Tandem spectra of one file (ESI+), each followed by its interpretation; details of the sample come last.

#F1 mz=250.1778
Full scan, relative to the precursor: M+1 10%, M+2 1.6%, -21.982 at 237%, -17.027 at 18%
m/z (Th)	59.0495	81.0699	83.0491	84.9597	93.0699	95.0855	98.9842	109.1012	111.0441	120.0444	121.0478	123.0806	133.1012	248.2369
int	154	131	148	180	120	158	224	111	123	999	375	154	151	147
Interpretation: Ion formula C13H25NNaO2+; adduct and structure open. This ion alone may not settle the call. RT = 571 s CE 40.

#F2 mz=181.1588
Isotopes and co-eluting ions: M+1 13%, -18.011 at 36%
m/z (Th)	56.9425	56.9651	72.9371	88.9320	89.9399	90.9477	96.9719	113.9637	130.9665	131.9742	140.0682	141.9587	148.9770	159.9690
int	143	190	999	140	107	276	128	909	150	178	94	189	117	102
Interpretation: Ion formula C12H21O+; adduct and structure open. This ion alone may not settle the call. Some main peaks are unassigned, so the spectrum may be mixed. RT = 572 s CE 40.

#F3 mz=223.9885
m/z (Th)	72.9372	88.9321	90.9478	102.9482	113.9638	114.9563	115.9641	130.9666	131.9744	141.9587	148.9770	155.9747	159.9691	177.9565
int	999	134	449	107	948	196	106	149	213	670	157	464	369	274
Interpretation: Reads as inorganic or metal-containing ion. RT = 573 s CE 40.

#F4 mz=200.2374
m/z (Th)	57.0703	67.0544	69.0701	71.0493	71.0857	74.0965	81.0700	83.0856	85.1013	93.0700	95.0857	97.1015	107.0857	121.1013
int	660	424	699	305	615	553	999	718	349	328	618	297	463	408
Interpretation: Ion formula C13H30N+; adduct and structure open. The spectrum may be mixed. RT = 574 s CE 40.

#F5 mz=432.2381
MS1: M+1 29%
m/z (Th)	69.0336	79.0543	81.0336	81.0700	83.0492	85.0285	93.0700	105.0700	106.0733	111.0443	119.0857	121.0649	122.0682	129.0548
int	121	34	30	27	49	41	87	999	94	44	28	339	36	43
annotation	C4H5O+	-	-	-	C5H7O+	C4H5O2+	C7H9+	C8H9+	-	C6H7O2+	-	C8H9O+	-	C6H9O3+
Interpretation: Best ion formula, uncertain: C24H34NO6+. RT = 574 s CE 40.

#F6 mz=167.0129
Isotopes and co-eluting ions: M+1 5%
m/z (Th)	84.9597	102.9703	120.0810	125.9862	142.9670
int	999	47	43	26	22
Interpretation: Likely calcium adduct ion: CaC5H7N2O2+. RT = 575 s CE 40.

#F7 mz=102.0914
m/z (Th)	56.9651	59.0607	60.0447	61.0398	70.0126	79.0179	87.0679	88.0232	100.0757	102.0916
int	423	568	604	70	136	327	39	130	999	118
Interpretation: Ion formula C5H12NO+; adduct and structure open. The spectrum may be mixed. RT = 575 s CE 40.

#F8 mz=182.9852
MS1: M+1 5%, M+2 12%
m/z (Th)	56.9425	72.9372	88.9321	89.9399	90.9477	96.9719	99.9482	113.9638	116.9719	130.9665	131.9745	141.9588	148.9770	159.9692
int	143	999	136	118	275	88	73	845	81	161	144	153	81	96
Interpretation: Reads as inorganic or metal-containing ion. RT = 576 s CE 40.

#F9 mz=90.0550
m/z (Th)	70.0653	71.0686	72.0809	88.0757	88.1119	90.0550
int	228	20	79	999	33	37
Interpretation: Unknown. The spectrum may be mixed. RT = 576 s CE 40.

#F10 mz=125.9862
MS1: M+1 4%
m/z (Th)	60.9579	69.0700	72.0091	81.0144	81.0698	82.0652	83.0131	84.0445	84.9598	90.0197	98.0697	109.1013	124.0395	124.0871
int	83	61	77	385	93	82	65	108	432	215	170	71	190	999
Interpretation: No annotation. RT = 576 s CE 40.

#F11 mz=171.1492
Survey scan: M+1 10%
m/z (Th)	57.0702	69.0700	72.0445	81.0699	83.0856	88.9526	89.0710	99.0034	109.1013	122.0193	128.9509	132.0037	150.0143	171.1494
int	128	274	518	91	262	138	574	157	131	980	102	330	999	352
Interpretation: Ion C9H19N2O+, likely [M+H]+ of C9H18N2O; structure open. Some main peaks are unassigned, so the spectrum may be mixed. RT = 576 s CE 40.

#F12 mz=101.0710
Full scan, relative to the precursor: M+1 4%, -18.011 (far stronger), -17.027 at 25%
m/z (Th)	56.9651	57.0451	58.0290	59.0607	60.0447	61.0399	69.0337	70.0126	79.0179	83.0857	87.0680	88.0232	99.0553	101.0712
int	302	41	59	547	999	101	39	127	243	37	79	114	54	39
annotation	-	C2H5N2+ (C2H4O lost)	C2H4NO+ (C2H5N lost)	C2H7N2+ (C2H2O lost)	C2H6NO+ (C2H3N lost)	-	-	-	-	-	-	-	-	precursor
Interpretation: Best ion formula, uncertain: C4H9N2O+. RT = 577 s CE 40.

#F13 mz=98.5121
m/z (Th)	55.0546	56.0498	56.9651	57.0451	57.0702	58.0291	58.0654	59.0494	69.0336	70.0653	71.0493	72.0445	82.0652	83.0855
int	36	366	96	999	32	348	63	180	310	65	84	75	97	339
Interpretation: No confident match or formula. RT = 580 s CE 40.

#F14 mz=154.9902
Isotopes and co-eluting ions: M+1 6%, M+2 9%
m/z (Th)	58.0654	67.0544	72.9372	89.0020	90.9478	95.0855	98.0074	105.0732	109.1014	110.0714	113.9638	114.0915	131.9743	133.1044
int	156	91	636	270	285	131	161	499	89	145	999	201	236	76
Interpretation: Likely iron adduct ion: FeC4H7N2O+. RT = 582 s CE 40.

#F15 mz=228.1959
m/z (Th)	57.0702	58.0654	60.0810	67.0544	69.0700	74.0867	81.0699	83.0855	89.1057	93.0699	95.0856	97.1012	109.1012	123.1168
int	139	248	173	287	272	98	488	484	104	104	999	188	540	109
annotation	C4H9+	C3H8N+	C3H10N+	C5H7+	C5H9+	-	C6H9+	C6H11+	-	C7H9+	C7H11+	C7H13+	C8H13+	C9H15+
Interpretation: Ion C13H26NO2+, likely [M+H]+ of C13H25NO2; structure open. Likely class: Fatty Acyls. The spectrum may be mixed. RT = 583 s CE 40.
Structure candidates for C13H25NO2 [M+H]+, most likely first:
13-aminotridec-8-enoic acid, NCCCCC=CCCCCCCC(=O)O 10%
not listed 90%

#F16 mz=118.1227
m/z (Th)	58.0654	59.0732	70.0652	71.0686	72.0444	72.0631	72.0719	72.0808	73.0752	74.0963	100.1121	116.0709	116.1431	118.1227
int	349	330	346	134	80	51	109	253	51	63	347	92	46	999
annotation	C3H8N+ (C3H8O lost)	-	C4H8N+ (C2H8O lost)	-	-	-	-	C4H10N+ (C2H6O lost)	-	C4H12N+ (C2H4O lost)	C6H14N+ (H2O lost)	-	-	precursor
Interpretation: [M+H]+ of C6H15NO; best candidate, uncertain: N,N-Diethylethanolamine, CCN(CC)CCO. Likely class: Organonitrogen compounds. The spectrum may be mixed. RT = 584 s CE 40.
Structure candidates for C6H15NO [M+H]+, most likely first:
N,N-Diethylethanolamine, CCN(CC)CCO 60%
not listed 40%

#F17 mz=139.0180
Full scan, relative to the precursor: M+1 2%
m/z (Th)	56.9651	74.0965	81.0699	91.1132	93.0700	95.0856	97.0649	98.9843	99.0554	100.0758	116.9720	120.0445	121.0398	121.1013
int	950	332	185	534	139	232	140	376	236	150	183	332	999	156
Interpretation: Unassigned. RT = 584 s CE 40.

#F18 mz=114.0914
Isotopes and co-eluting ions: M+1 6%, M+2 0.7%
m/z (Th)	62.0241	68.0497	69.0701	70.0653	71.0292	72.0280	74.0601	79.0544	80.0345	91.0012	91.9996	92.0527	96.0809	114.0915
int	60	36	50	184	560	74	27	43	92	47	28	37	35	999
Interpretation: Ion C6H12NO+, likely [M+H]+ of C6H11NO; structure open. RT = 585 s CE 40.

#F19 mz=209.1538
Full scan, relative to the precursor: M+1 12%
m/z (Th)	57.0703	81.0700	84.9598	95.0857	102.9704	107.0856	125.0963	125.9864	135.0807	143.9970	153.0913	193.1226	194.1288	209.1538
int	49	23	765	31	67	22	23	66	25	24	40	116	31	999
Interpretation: Ion C13H21O2+, likely [M+H]+ of C13H20O2; structure open. RT = 585 s CE 40.

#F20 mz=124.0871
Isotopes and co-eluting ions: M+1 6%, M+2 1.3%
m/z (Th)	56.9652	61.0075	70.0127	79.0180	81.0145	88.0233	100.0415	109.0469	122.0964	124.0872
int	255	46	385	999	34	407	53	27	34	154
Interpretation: Best ion formula, uncertain: C6H10N3+. The call may need more than this one scan. RT = 585 s CE 40.

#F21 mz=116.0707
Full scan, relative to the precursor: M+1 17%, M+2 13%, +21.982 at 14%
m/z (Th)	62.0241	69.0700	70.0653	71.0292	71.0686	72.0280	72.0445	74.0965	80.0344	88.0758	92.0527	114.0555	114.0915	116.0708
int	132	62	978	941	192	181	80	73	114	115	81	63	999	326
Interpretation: Losses from the precursor: CO to 88.0758, CH2O2 to 70.0653. Small ions: 114.0555 C5H8NO2+, 88.0758 C4H10NO+, 72.0445 C3H6NO+, 70.0653 C4H8N+, 69.0700 C5H9+. Commonly read as 70.0653 (proline immonium), though other structures fit. RT = 585 s CE 40.

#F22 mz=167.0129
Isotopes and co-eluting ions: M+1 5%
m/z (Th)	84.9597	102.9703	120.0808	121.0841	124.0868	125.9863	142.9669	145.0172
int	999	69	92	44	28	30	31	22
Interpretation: Likely calcium adduct ion: CaC5H7N2O2+. RT = 586 s CE 40.

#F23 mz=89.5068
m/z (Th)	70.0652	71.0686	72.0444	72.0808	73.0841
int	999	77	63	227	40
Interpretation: No annotation. The spectrum may be mixed. RT = 586 s CE 40.

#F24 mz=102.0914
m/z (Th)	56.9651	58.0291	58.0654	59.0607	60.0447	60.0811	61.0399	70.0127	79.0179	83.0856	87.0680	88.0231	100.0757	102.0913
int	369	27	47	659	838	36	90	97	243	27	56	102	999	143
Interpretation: Ion formula C5H12NO+; adduct and structure open. The spectrum may be mixed. RT = 586 s CE 40.

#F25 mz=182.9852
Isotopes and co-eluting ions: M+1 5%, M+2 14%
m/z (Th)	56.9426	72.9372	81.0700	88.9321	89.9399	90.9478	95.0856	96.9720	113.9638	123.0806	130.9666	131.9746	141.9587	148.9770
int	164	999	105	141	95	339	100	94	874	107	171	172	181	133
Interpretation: Reads as inorganic or metal-containing ion. RT = 587 s CE 40.

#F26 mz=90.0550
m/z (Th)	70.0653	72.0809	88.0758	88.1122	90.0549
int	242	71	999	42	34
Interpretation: Unknown. The spectrum may be mixed. RT = 587 s CE 40.

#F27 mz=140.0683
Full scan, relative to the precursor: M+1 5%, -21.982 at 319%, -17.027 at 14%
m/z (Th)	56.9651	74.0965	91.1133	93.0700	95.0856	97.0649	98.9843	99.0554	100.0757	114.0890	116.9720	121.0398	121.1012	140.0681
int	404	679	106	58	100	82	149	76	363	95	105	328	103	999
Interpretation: Ion formula C5H11NNaO2+; adduct and structure open. This ion alone may not settle the call. Some main peaks are unassigned, so the spectrum may be mixed. RT = 588 s CE 40.

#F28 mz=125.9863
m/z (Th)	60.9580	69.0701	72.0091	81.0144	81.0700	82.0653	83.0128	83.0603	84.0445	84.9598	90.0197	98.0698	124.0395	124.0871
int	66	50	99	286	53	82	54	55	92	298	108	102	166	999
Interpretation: Unassigned. RT = 588 s CE 40.

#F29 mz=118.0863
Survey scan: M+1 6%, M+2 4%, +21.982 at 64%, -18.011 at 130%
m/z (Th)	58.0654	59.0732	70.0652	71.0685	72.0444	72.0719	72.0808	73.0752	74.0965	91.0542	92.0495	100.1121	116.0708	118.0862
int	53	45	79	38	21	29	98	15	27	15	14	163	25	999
annotation	C3H8N+ (C2H4O2 lost)	-	C4H8N+ (CH4O2 lost)	-	C3H6NO+ (C2H6O lost)	-	C4H10N+ (CH2O2 lost)	-	C4H12N+ (CO2 lost)	-	-	-	-	precursor
Interpretation: Ion formula C5H12NO2+; adduct and structure open. Likely class: Carboxylic acids and derivatives. RT = 590 s CE 40.

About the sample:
Species: Caenorhabditis elegans
Sample metadata: extract: Unfractionated; treatment: heat shock; method: positive mode
Study: Heatshock response of C. elegans using IROA (II)
